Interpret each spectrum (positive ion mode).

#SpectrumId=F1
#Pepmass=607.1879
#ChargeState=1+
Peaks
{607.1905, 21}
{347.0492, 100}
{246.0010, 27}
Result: Tentative formulas, best first: C26H31N4O13+ (84% of fragment height). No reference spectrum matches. Observed at 5.2 min.

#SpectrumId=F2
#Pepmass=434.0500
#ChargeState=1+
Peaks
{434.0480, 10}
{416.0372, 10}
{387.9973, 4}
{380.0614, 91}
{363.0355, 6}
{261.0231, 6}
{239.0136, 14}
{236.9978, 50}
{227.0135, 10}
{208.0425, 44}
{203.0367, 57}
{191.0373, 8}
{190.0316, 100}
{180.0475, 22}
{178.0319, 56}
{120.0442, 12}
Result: No confident formula. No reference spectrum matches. Observed at 5.2 min.

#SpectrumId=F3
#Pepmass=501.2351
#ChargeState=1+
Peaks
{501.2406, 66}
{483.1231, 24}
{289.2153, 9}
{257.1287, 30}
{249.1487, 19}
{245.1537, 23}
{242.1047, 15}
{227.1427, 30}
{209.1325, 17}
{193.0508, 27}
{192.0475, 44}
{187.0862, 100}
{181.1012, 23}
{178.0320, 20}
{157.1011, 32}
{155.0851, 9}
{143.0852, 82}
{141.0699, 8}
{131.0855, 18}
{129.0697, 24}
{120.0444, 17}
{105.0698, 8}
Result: Small ions: 157.1011 C12H13+, 155.0851 C12H11+, 143.0852 C11H11+, 141.0699 C11H9+, 131.0855 C10H11+, 129.0697 C10H9+, 105.0698 C8H9+. No confident formula. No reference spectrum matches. Observed at 4.9 min.

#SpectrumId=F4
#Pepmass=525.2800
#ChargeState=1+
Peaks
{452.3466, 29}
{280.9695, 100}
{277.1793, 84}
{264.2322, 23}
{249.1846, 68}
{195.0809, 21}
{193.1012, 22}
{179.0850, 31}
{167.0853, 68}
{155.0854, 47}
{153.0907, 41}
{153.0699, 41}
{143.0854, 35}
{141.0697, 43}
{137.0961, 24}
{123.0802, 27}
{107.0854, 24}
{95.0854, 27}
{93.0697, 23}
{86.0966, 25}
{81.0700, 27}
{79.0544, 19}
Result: Small ions: 155.0854 C12H11+, 143.0854 C11H11+, 141.0697 C11H9+, 137.0961 C9H13O+, 107.0854 C8H11+, 95.0854 C7H11+, 93.0697 C7H9+, 86.0966 C5H12N+, 81.0700 C6H9+, 79.0544 C6H7+. Possible markers: 86.0966 (leucine or isoleucine immonium). No confident formula. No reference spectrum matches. Observed at 5.2 min.

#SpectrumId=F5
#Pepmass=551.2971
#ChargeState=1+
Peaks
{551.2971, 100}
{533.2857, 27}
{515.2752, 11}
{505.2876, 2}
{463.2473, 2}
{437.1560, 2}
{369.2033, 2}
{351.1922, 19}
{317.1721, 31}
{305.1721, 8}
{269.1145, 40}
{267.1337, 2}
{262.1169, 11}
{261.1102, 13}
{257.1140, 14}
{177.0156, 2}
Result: Tentative composition C31H44NaO7+. Observed at 5.3 min.
Peak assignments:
- 551.2971 C31H44NaO7+ precursor
- 533.2857 C31H42NaO6+ (H2O lost)
- 437.1560 C23H26NaO7+
- 369.2033 C21H30NaO4+
- 351.1922 C21H28NaO3+
- 317.1721 C17H26NaO4+
- 305.1721 C16H26NaO4+
- 269.1145 C15H18NaO3+
- 262.1169 C13H19NaO4+•
- 261.1102 C13H18NaO4+
- 257.1140 C14H18NaO3+
- 177.0156 C7H6NaO4+

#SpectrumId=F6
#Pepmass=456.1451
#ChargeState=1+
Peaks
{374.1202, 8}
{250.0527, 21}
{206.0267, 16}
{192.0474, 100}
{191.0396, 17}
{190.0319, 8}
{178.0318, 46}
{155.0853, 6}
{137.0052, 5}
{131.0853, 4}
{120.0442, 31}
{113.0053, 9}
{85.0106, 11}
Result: Small ions: 155.0853 C12H11+. Tentative formulas, best first: C24H26NO6S+ (100% of fragment height); C22H27NNaO6S+ (100% of fragment height). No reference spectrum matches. Observed at 5.0 min.

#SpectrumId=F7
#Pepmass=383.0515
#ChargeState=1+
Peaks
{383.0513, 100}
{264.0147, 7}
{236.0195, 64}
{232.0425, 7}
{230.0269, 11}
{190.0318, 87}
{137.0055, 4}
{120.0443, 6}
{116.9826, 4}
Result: C19H15N2O3S2+; most likely C19H14N2O3S2 as [M+H]+. No structure assigned. Observed at 5.2 min.
Peak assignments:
- 383.0513 C19H15N2O3S2+ precursor
- 264.0147 C12H10NO2S2+
- 236.0195 C11H10NOS2+
- 232.0425 C12H10NO2S+
- 230.0269 C12H8NO2S+
- 190.0318 C10H8NOS+
- 137.0055 C7H5OS+
- 120.0443 C7H6NO+
- 116.9826 C4H5S2+
Candidates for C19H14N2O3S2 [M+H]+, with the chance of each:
- O=C1N=C(c2ccccc2O)SC1Cc1csc(-c2ccccc2O)n1 (in silico) (8%)
- O=C1N=C(c2ccc(O)cc2)SC1Cc1csc(-c2ccc(O)cc2)n1 (in silico) (3%)
- something else (89%)

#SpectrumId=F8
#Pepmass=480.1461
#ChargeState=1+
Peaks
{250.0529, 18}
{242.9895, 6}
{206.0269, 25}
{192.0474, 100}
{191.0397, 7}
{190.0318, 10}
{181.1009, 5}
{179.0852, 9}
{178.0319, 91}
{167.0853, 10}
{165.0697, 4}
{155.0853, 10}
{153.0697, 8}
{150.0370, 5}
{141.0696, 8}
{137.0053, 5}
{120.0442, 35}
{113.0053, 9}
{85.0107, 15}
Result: Small ions: 155.0853 C12H11+, 141.0696 C11H9+. Tentative formulas, best first: C26H26NO6S+ (97% of fragment height). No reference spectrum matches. Observed at 5.1 min.

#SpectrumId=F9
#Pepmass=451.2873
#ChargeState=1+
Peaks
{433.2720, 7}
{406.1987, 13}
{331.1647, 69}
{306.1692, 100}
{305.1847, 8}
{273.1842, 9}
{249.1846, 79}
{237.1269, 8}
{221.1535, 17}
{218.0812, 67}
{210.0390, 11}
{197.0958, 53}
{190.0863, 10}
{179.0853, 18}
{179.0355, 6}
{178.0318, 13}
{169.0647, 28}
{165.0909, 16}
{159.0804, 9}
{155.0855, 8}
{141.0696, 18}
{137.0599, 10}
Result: Small ions: 155.0855 C12H11+, 141.0696 C11H9+. No confident formula. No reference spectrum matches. Observed at 5.1 min.

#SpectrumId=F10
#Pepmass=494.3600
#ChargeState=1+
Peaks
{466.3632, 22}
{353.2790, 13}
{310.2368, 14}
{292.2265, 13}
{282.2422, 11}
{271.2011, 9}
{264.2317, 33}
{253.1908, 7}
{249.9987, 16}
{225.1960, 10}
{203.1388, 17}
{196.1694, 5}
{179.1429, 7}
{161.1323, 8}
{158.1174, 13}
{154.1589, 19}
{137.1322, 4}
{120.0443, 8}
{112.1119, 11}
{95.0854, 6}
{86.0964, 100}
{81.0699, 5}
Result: C27H48N3O5+; most likely C27H47N3O5 as [M+H]+. No structure assigned. Observed at 5.3 min.
Peak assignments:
- 466.3632 C26H48N3O4+ (CO lost)
- 353.2790 C20H37N2O3+
- 310.2368 C18H32NO3+
- 292.2265 C18H30NO2+
- 282.2422 C17H32NO2+
- 271.2011 C14H27N2O3+
- 264.2317 C17H30NO+
- 253.1908 C14H25N2O2+
- 225.1960 C13H25N2O+
- 203.1388 C9H19N2O3+
- 196.1694 C12H22NO+
- 179.1429 C12H19O+
- 161.1323 C12H17+
- 158.1174 C8H16NO2+
- 154.1589 C10H20N+
- 137.1322 C10H17+
- 120.0443 C7H6NO+
- 112.1119 C7H14N+
- 95.0854 C7H11+
- 86.0964 C5H12N+
- 81.0699 C6H9+

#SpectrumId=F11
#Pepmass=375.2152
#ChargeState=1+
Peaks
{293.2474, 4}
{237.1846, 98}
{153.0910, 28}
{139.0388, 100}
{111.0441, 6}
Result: Small ions: 111.0441 C6H7O2+. Tentative formulas, best first: C22H31O5+ (81% of fragment height). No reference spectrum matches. Observed at 5.1 min.

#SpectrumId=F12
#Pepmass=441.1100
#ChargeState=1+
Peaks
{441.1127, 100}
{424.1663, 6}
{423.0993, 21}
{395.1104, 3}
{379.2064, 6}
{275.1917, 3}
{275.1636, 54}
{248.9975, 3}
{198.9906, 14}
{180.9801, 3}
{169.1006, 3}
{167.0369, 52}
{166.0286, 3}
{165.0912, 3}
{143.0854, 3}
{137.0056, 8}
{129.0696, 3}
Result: Precursor loses H2O to 423.0993. Small ions: 143.0854 C11H11+. No confident formula. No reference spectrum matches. Observed at 5.2 min.

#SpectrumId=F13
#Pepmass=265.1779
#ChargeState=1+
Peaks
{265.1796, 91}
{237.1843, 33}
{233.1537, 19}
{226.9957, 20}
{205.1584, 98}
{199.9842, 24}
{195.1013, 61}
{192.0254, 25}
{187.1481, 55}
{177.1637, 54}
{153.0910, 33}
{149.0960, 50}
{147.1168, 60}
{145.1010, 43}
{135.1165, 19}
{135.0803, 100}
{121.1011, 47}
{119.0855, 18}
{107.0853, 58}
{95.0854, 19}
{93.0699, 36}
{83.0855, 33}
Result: Tentative composition C16H25O3+. Observed at 5.0 min.
Peak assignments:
- 265.1796 C16H25O3+ precursor
- 237.1843 C15H25O2+ (CO lost)
- 233.1537 C15H21O2+ (CH4O lost)
- 205.1584 C14H21O+ (C2H4O2 lost)
- 195.1013 C11H15O3+ (C5H10 lost)
- 187.1481 C14H19+ (C2H6O3 lost)
- 177.1637 C13H21+ (C3H4O3 lost)
- 153.0910 C9H13O2+
- 149.0960 C10H13O+
- 147.1168 C11H15+
- 145.1010 C11H13+
- 135.1165 C10H15+
- 135.0803 C9H11O+
- 121.1011 C9H13+
- 119.0855 C9H11+
- 107.0853 C8H11+
- 95.0854 C7H11+
- 93.0699 C7H9+
- 83.0855 C6H11+

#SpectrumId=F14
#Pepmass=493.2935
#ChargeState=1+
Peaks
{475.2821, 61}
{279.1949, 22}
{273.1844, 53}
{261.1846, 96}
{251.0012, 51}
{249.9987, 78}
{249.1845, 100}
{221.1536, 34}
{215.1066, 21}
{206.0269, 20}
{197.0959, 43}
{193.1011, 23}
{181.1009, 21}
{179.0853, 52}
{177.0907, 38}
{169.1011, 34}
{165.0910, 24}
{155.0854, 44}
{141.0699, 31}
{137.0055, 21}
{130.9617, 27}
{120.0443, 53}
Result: Tentative composition C31H41O5+. This scan alone may not settle the call. Observed at 5.2 min.
Peak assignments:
- 475.2821 C31H39O4+ (H2O lost)
- 279.1949 C17H27O3+
- 273.1844 C18H25O2+
- 261.1846 C17H25O2+
- 249.1845 C16H25O2+
- 221.1536 C14H21O2+
- 215.1066 C14H15O2+
- 197.0959 C14H13O+
- 193.1011 C15H13+
- 181.1009 C14H13+
- 179.0853 C14H11+
- 177.0907 C11H13O2+
- 169.1011 C13H13+
- 165.0910 C10H13O2+
- 155.0854 C12H11+
- 141.0699 C11H9+

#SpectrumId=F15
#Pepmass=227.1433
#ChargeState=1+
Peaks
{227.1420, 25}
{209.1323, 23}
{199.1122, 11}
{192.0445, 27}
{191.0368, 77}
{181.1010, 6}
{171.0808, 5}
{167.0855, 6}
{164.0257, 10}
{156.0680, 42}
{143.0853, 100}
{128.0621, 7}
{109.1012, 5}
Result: Tentative composition C16H19O+. Observed at 4.9 min.

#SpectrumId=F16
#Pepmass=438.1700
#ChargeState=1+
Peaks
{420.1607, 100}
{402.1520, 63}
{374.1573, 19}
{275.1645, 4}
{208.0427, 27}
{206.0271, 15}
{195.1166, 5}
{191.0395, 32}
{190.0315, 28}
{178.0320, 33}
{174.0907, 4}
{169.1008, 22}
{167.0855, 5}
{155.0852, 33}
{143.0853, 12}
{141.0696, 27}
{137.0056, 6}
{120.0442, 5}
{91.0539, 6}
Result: Precursor loses H2O to 420.1607. Small ions: 169.1008 C13H13+, 155.0852 C12H11+, 143.0853 C11H11+, 141.0696 C11H9+, 91.0539 C7H7+. No confident formula. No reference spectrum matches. Observed at 5.2 min.

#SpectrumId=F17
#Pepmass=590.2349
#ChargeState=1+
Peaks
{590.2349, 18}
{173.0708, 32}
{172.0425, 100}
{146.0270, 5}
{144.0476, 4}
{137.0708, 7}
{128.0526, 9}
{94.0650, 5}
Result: Small ions: 137.0708 C7H9N2O+. Tentative formulas, best first: C20H40N5O13S+ (100% of fragment height). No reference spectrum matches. Observed at 4.9 min.

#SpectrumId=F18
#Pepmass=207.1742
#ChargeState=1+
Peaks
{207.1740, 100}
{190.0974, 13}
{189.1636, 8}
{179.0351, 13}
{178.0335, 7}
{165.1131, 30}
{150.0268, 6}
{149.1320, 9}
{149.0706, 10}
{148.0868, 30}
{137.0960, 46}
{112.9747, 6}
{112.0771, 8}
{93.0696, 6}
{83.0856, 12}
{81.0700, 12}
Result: Tentative composition C14H23O+. Observed at 5.3 min.

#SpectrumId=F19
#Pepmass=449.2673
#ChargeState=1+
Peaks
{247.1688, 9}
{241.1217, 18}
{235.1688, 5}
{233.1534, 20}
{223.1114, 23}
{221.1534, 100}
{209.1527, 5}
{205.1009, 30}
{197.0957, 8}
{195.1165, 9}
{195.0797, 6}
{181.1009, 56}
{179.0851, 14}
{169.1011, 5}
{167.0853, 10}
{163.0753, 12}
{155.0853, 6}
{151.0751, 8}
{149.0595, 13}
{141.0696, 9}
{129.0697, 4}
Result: Tentative formulas, best first: C29H37O4+ (100% of fragment height). If right, neutral C29H36O4, [M+H]+. Under C29H37O4+: fragment formulas: 247.1688 C16H23O2+, 241.1217 C16H17O2+, 235.1688 C15H23O2+, 233.1534 C15H21O2+, 223.1114 C16H15O+, 221.1534 C14H21O2+, 209.1527 C13H21O2+, 205.1009 C16H13+, 197.0957 C14H13O+, 195.1165 C15H15+, 195.0797 C14H11O+, 181.1009 C14H13+, 179.0851 C14H11+, 169.1011 C13H13+, 167.0853 C13H11+, 163.0753 C10H11O2+, 155.0853 C12H11+, 151.0751 C9H11O2+, 149.0595 C9H9O2+, 141.0696 C11H9+, 129.0697 C10H9+. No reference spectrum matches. Observed at 5.2 min.

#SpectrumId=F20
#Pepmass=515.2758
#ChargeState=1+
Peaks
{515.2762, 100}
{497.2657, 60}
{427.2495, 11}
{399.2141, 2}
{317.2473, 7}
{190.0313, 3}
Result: Tentative composition C31H40NaO5+. This ion alone may not settle the call. Observed at 5.3 min.
Peak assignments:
- 515.2762 C31H40NaO5+ precursor
- 497.2657 C31H38NaO4+ (H2O lost)
- 427.2495 C26H35O5+ (C5H5Na lost)
- 399.2141 C22H32NaO5+
- 317.2473 C21H33O2+

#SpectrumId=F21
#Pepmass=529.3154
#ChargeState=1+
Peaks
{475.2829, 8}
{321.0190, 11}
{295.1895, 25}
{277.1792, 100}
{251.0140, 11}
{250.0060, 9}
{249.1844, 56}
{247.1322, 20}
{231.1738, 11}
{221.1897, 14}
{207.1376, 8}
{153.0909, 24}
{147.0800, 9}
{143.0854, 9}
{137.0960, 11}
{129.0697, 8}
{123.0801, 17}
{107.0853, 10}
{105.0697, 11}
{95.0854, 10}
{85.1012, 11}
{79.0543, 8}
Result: Tentative composition C31H45O7+. Observed at 5.3 min.
Peak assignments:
- 475.2829 C31H39O4+ (3 H2O lost)
- 295.1895 C17H27O4+
- 277.1792 C17H25O3+
- 249.1844 C16H25O2+
- 247.1322 C15H19O3+
- 231.1738 C16H23O+
- 221.1897 C15H25O+
- 207.1376 C13H19O2+
- 153.0909 C9H13O2+
- 147.0800 C10H11O+
- 143.0854 C11H11+
- 137.0960 C9H13O+
- 129.0697 C10H9+
- 123.0801 C8H11O+
- 107.0853 C8H11+
- 105.0697 C8H9+
- 95.0854 C7H11+
- 85.1012 C6H13+
- 79.0543 C6H7+

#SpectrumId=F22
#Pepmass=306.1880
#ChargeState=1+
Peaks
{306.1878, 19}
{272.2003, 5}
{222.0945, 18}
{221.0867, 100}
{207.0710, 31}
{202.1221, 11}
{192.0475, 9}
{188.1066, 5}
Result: Tentative formulas, best first: C18H28NOS+ (100% of fragment height). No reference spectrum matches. Observed at 5.4 min.

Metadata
Organism: Pseudomonas
MS platform: Q Exactive
Study design: Bioactivity-guided fractionation of a crude Pseudomonas extract. The extract was separated by solid-phase extraction steps and numbered fractions, which were analysed by LC-MS/MS.
Data set: Fractions Pseudomonas
Keywords: Bioactivity guided fractionation
MassIVE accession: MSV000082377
